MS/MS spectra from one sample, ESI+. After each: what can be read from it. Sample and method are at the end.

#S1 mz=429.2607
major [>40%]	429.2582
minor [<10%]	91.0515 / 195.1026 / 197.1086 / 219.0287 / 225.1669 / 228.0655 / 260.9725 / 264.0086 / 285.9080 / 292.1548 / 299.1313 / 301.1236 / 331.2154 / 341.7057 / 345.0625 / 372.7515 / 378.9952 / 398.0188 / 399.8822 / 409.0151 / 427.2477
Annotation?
Ion formula probably C24H38NaO5+. This scan alone may not settle the call. Retention 4.3 min.

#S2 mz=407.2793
major [>40%]	353.2480 [C24H33O2+ (3 H2O lost)] / 371.2542 / 389.2692 [C24H37O4+ (H2O lost)]
moderate [10-40%]	199.1468 [C15H19+] / 213.1633 [C16H21+] / 231.1739 [C16H23O+] / 243.1361 / 307.2424 [C23H31+] / 335.2326 / 354.2504 / 372.2602 / 390.2669 / 407.2795 [precursor]
minor [<10%]	162.1338 / 182.1030 / 183.1126 / 225.1268 / 244.1391 / 271.1704 / 355.2581 / 391.2813 / 405.2575
Annotation?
Ion formula C24H39O5+; adduct and structure open. This scan alone may not settle the call. Retention 4.3 min.

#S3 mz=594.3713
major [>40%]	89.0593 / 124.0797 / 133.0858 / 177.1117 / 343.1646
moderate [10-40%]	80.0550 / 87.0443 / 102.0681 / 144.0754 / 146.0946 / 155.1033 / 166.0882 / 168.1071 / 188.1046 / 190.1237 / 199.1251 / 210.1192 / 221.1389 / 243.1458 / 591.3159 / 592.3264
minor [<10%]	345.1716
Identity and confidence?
Low-mass fragments fit 89.0593 C4H9O2+, 87.0443 C4H7O2+. Possible markers: 89.0593 (polyethylene glycol unit). Retention 4.3 min.

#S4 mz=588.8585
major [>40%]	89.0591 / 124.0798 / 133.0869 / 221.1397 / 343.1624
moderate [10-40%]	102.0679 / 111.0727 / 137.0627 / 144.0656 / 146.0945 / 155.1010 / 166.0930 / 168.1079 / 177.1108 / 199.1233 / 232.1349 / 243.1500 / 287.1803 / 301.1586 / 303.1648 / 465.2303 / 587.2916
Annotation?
Low-mass fragments fit 144.0656 C6H10NO3+, 89.0591 C4H9O2+. Possible markers: 89.0591 (polyethylene glycol unit). Retention 4.3 min.

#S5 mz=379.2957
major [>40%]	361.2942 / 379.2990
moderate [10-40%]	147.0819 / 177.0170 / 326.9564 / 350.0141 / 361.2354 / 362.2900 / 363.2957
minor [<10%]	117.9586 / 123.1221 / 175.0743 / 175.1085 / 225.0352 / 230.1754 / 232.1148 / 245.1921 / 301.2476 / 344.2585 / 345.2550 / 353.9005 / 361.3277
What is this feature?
Ion formula probably C22H39N2O3+. This scan alone may not settle the call. Retention 4.3 min.

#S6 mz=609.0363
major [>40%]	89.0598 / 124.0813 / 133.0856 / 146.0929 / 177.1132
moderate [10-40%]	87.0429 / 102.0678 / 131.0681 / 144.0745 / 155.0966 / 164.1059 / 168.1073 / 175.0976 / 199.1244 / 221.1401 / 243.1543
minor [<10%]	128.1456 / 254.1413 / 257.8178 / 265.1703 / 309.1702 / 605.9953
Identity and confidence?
Low-mass fragments fit 89.0598 C4H9O2+, 87.0429 C4H7O2+. Possible markers: 89.0598 (polyethylene glycol unit). Retention 4.3 min.

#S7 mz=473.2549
major [>40%]	357.2808 [C21H41O2S+]
moderate [10-40%]	161.1329 [C12H17+] / 189.1624 [C14H21+] / 195.1411 / 357.2114 [C19H33O4S+] / 358.2819
minor [<10%]	85.0293 [C4H5O2+] / 118.9266 / 145.0649 [C10H9O+] / 157.0271 / 178.1107 / 181.1277 / 227.1043 / 239.1848 [C15H27S+] / 263.2424 / 275.2013 [C18H27O2+] / 289.2242 / 316.9776 / 359.2894 / 375.2877 [C24H39O3+ (H2O4S lost)] / 452.1573 / 470.7866
Which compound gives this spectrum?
Likely formula C24H40O7S ([M+H]+, ion C24H41O7S+). Likely class: Steroids and steroid derivatives. Retention 4.4 min.
Ranked candidates for C24H40O7S [M+H]+: Ursodeoxycholic acid 3-sulfate, CC(CCC(=O)O)C1CCC2C3C(O)CC4CC(OS(=O)(=O)O)CCC4(C)C3CCC12C, p=0.14; Chenodeoxycholic acid sulfate, CC(CCC(=O)O)C1CCC2C3C(OS(=O)(=O)O)CC4CC(O)CCC4(C)C3CCC12C, p=0.03; other, p=0.83

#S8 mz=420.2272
major [>40%]	295.1440 [C18H19N2O2+]
moderate [10-40%]	130.0652 [C9H8N+] / 166.0861 [C9H12NO2+] / 291.1680 / 296.1513
minor [<10%]	119.0824 / 134.0978 / 150.0597 / 167.0883 / 179.0954 / 180.1024 [C10H14NO2+] / 222.1121 [C12H16NO3+] / 235.1237 [C16H15N2+] / 236.1276 [C13H18NO3+] / 277.1423 / 280.1255 / 292.1808 [C19H22N3+] / 336.0499 / 339.2060 / 341.1671 / 369.0167 / 383.3002
What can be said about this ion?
Ion formula probably C25H30N3O3+. Retention 4.4 min.

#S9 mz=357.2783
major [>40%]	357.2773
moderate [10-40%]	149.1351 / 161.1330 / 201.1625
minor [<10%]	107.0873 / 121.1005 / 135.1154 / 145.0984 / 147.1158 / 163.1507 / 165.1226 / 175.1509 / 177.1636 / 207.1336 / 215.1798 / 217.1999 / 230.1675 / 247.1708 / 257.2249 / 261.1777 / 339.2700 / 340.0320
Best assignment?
Ion formula C24H37O2+; adduct and structure open. May be an in-source fragment. Retention 4.4 min.

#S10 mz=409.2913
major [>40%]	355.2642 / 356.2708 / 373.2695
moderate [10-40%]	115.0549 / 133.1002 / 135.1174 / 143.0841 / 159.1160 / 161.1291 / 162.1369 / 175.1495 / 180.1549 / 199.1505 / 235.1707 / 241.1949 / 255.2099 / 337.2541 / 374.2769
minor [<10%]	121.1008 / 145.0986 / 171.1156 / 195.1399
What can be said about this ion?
Losses from the precursor: 2 H2O to 373.2695. Low-mass fragments fit 135.1174 C10H15+, 115.0549 C9H7+. Retention 4.4 min.

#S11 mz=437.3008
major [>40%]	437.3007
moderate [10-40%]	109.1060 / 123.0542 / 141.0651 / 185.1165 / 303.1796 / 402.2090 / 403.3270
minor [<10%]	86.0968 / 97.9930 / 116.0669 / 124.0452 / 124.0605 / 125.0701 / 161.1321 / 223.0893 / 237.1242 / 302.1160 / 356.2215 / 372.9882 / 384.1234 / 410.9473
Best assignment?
Low-mass fragments fit 161.1321 C12H17+, 86.0968 C5H12N+. Possible markers: 86.0968 (leucine or isoleucine immonium). Retention 4.4 min.

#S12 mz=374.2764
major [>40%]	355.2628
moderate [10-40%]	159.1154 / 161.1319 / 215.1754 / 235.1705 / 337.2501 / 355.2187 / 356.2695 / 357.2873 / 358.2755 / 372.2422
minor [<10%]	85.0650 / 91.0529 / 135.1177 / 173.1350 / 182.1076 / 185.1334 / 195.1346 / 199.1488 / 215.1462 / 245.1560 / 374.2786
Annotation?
Low-mass fragments fit 135.1177 C10H15+. Retention 4.5 min.

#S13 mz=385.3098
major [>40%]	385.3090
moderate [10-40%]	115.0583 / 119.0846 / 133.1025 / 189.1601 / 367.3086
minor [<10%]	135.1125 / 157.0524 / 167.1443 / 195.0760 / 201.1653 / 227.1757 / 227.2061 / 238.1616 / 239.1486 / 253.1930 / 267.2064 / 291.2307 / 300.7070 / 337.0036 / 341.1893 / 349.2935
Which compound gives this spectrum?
Ion formula probably C26H41O2+. This scan alone may not settle the call. Retention 4.5 min.

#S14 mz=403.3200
major [>40%]	385.3109 [C26H41O2+ (H2O lost)]
moderate [10-40%]	213.1624 [C16H21+] / 247.9319 / 253.1962 / 254.1959 / 367.2972 [C26H39O+ (2 H2O lost)] / 382.0124 / 386.3116 / 397.2036 / 403.3223 [precursor]
minor [<10%]	127.0504 / 127.0738 / 173.1334 [C13H17+] / 195.0251 / 256.0901 / 257.1880 / 258.1992 / 315.0198 / 323.2737 [C24H35+ (C2H8O3 lost)] / 339.6750 / 390.9809 / 401.1286
Best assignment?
Likely formula C26H42O3 ([M+H]+, ion C26H43O3+). Retention 4.5 min.

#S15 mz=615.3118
major [>40%]	202.0837 / 313.1524 / 325.1518 / 615.3162 [precursor]
moderate [10-40%]	311.1376 / 413.2350 / 490.2395 / 511.2083 [C30H32NaO6+] / 613.2989
minor [<10%]	146.0564 [C4H8N3O3+] / 190.0838 / 203.0868 / 245.9376 / 301.1479 [C10H22N4NaO5+] / 303.1601 / 314.1553 / 326.1497 / 347.1326 / 393.9646 / 401.3354 / 493.1948 / 539.9998
Identity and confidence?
Ion formula probably C33H44N4NaO6+. This scan alone may not settle the call. Retention 4.7 min.
Ranked candidates for C33H44N4O6 [M+Na]+: Urobilinogen, CCC1=C(C)C(Cc2[nH]c(Cc3[nH]c(CC4NC(=O)C(C)=C4CC)c(C)c3CCC(=O)O)c(CCC(=O)O)c2C)NC1=O, p=0.29; other, p=0.71

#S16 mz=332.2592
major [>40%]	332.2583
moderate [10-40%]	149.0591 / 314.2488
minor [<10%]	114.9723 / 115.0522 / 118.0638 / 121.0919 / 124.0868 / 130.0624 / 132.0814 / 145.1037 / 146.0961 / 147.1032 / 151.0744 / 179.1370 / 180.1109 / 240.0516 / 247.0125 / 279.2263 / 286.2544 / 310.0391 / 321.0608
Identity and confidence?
Ion formula C21H34NO2+; adduct and structure open. Retention 4.7 min.

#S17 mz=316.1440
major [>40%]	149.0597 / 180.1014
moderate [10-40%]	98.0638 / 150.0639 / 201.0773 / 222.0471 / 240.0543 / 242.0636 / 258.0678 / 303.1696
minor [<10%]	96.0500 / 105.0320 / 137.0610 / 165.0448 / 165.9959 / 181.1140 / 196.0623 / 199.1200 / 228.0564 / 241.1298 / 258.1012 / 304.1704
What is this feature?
Low-mass fragments fit 137.0610 C8H9O2+. Retention 4.7 min.

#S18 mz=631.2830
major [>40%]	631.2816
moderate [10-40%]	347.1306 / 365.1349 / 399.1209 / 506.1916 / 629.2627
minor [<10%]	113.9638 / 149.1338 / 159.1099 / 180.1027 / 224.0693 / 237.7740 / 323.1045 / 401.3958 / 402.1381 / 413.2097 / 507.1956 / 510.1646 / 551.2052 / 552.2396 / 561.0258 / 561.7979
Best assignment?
Low-mass fragments fit 149.1338 C11H17+. Retention 4.7 min.

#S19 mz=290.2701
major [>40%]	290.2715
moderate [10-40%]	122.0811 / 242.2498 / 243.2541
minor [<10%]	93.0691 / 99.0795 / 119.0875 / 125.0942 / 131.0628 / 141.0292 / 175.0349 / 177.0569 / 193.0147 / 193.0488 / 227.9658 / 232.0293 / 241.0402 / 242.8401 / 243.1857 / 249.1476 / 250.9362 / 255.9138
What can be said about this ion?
Ion formula probably C16H36NO3+. Retention 4.8 min.

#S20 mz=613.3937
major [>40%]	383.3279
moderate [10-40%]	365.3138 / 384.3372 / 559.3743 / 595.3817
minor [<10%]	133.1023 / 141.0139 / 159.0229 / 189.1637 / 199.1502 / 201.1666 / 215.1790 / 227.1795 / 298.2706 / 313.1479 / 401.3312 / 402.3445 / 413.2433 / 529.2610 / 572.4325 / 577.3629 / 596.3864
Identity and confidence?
Likely formula C33H56O10 ([M+H]+, ion C33H57O10+). Retention 4.8 min.

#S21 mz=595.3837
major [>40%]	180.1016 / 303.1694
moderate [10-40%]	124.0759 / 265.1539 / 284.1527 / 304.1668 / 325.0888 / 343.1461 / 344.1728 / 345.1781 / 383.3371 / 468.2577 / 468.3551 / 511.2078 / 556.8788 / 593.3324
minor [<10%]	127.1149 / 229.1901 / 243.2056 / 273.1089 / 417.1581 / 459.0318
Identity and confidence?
Ion formula C33H55O9+; adduct and structure open. This scan alone may not settle the call. Much of the strong signal is not assigned to this ion. Retention 4.8 min.

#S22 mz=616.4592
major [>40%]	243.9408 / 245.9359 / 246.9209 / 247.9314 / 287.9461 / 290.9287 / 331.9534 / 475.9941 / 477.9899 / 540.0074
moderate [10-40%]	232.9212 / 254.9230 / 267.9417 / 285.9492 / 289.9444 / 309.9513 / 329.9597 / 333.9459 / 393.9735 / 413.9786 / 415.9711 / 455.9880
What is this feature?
Ion formula probably C30H66NO11+. This scan alone may not settle the call. Much of the strong signal is not assigned to this ion. Retention 4.9 min.

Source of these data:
Source: Homo sapiens
Instrument: impact
Study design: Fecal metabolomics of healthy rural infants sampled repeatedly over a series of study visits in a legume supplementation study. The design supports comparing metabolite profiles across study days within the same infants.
Clinical group: healthy
Method: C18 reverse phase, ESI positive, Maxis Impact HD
Extract: ethanol-water (9:1)
Material: feces
Time: day 24
Dataset: Malawi Legume Study
MassIVE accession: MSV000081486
